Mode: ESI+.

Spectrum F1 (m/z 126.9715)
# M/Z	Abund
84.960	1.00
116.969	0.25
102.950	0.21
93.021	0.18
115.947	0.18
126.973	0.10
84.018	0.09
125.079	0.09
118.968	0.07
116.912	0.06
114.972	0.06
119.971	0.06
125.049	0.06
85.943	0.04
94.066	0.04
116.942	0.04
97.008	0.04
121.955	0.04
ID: Reads as inorganic or metal-containing ion. Confidence 0.65. Eluted at 15.0 min.

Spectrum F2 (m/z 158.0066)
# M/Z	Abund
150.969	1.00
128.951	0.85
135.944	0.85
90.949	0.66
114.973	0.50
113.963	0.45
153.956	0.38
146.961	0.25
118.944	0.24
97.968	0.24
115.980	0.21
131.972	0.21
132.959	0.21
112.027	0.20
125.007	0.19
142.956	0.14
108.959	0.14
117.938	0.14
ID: Reads as inorganic or metal-containing ion. Confidence 0.65. Eluted at 15.0 min.

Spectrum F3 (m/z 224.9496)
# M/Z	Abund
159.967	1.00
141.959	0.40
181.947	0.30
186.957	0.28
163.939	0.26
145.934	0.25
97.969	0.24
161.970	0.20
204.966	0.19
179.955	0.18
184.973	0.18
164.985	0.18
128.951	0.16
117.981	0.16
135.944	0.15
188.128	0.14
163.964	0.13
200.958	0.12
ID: Reads as inorganic or metal-containing ion. Confidence 0.65. Eluted at 15.0 min.

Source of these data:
Organism: Mus musculus
Mass spectrometer: maXis
Preparation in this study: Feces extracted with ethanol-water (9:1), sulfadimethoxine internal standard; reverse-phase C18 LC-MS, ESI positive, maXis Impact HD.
Time: 5 months
Antibiotics: none
Method: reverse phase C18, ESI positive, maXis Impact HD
Genotype: Iga knockout
Health: FVB, NASH driven HCC, no IgA
Strain: FVB
Treatment: high-fat diet
Material: feces
Extract: ethanol-water (9:1)
Data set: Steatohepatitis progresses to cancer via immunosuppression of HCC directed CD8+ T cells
